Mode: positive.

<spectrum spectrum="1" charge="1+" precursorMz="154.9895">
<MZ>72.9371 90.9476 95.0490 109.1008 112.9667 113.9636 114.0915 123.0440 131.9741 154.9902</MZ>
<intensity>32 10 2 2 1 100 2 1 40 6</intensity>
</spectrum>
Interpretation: Likely inorganic or metal-containing ion. tR 3.8 min.

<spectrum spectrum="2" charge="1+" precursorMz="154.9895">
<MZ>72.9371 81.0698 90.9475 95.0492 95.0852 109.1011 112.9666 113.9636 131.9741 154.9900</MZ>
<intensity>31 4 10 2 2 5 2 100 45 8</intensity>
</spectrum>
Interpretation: Likely inorganic or metal-containing ion. tR 3.9 min.

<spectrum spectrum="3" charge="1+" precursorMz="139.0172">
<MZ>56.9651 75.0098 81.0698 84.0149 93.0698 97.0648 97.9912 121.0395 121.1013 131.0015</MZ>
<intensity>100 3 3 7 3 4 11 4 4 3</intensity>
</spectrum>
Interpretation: Probably not a sample metabolite as such: calcium adduct ion, CaC4H7N2O+. tR 3.8 min.

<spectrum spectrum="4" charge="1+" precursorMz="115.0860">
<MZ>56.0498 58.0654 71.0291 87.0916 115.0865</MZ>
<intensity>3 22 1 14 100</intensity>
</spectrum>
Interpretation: Tentatively 1,3-Dimethyl-2-imidazolidinone, CN1CCN(C)C1=O (C5H10N2O, [M+H]+). tR 3.9 min.
Chance of each structure for C5H10N2O [M+H]+: 68% 1,3-Dimethyl-2-imidazolidinone, CN1CCN(C)C1=O | 7% 1-methylpiperazin-2-one, CN1CCNCC1=O | 25% not listed
Annotated peaks: 115.0865 C5H11N2O+ precursor | 87.0916 C4H11N2+ (loss of CO) | 58.0654 C3H8N+ (loss of C2H3NO) | 56.0498 C3H6N+ (loss of C2H5NO)

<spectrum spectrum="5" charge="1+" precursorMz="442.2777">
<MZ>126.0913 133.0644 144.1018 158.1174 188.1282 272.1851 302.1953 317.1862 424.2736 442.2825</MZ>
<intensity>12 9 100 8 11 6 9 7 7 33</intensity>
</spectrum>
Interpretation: Ion formula probably C23H40NO7+. tR 3.9 min.
Annotated peaks: 442.2825 C23H40NO7+ precursor | 302.1953 C15H28NO5+ (loss of C8H12O2) | 272.1851 C14H26NO4+ (loss of C9H14O3) | 188.1282 C9H18NO3+ | 158.1174 C8H16NO2+ | 144.1018 C7H14NO2+ | 133.0644 C9H9O+ | 126.0913 C7H12NO+

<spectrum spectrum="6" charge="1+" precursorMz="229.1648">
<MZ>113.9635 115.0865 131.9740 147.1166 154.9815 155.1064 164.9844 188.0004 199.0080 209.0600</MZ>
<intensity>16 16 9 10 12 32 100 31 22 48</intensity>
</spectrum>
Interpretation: The ion is C10H21N4O2+. This scan alone may not settle the call. tR 3.8 min.

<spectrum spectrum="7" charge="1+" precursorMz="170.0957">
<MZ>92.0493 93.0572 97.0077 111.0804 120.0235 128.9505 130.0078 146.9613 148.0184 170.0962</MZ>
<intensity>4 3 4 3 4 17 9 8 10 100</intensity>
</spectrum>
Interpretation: Ion formula probably C12H12N+. tR 3.8 min.

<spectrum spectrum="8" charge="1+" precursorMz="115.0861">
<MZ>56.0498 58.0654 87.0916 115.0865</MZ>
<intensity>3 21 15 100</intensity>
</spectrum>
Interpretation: Tentatively 1,3-Dimethyl-2-imidazolidinone, CN1CCN(C)C1=O (C5H10N2O, [M+H]+). tR 3.7 min.
Chance of each structure for C5H10N2O [M+H]+: 68% 1,3-Dimethyl-2-imidazolidinone, CN1CCN(C)C1=O | 7% 1-methylpiperazin-2-one, CN1CCNCC1=O | 25% not listed
Annotated peaks: 115.0865 C5H11N2O+ precursor | 87.0916 C4H11N2+ (loss of CO) | 58.0654 C3H8N+ (loss of C2H3NO) | 56.0498 C3H6N+ (loss of C2H5NO)

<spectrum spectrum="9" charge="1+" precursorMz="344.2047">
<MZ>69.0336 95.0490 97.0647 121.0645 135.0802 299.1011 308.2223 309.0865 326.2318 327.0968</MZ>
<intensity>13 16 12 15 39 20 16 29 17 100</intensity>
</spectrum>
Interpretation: Ion formula probably C17H30NO6+. Some main peaks are unassigned, so the spectrum may be mixed. tR 3.8 min.

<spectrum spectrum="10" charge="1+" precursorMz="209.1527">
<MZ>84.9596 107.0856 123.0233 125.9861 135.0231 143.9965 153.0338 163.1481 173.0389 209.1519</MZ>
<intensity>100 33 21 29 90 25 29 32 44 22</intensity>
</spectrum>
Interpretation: The ion is C13H21O2+. This scan alone may not settle the call. Some main peaks are unassigned, so the spectrum may be mixed. tR 3.7 min.

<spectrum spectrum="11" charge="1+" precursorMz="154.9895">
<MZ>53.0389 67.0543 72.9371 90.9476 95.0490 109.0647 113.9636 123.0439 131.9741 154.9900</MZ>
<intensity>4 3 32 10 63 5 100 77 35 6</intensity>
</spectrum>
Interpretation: Probably not a sample metabolite as such: iron adduct ion, FeC4H7N2O+. tR 3.7 min.

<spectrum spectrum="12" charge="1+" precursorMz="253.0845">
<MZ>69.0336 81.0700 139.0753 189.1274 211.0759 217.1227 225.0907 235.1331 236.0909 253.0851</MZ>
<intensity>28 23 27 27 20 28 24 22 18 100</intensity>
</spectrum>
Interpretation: Ion formula probably C16H13O3+. tR 3.9 min.

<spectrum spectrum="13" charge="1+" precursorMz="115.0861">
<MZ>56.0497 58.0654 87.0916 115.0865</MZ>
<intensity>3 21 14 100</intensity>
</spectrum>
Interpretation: Tentatively 1,3-Dimethyl-2-imidazolidinone, CN1CCN(C)C1=O (C5H10N2O, [M+H]+). tR 3.8 min.
Chance of each structure for C5H10N2O [M+H]+: 68% 1,3-Dimethyl-2-imidazolidinone, CN1CCN(C)C1=O | 7% 1-methylpiperazin-2-one, CN1CCNCC1=O | 25% not listed
Annotated peaks: 115.0865 C5H11N2O+ precursor | 87.0916 C4H11N2+ (loss of CO) | 58.0654 C3H8N+ (loss of C2H3NO) | 56.0497 C3H6N+ (loss of C2H5NO)

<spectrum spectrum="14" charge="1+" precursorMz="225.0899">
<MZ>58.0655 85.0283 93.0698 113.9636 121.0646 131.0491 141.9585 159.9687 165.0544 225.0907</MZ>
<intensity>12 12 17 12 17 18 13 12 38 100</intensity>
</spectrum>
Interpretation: Ion formula probably C15H13O2+. tR 3.9 min.

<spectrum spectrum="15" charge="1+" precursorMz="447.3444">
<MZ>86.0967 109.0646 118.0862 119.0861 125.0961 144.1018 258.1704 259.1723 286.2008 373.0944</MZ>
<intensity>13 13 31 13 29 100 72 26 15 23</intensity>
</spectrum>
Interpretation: Small ions: 144.1018 C7H14NO2+, 125.0961 C8H13O+, 119.0861 C9H11+, 118.0862 C5H12NO2+, 109.0646 C7H9O+, 86.0967 C5H12N+. No confident formula. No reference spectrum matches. tR 3.8 min.

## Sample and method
Organism: Capra hircus
Instrument: Q Exactive
Study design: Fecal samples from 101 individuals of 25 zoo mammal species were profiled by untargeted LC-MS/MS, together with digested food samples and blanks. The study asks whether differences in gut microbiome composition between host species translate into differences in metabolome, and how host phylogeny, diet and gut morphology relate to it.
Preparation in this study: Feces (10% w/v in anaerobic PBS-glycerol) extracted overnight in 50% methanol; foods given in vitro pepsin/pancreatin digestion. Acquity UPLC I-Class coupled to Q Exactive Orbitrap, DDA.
Method: LC-MS/MS, Q Exactive, DDA
Material: feces
Extract: 50% methanol
Dataset: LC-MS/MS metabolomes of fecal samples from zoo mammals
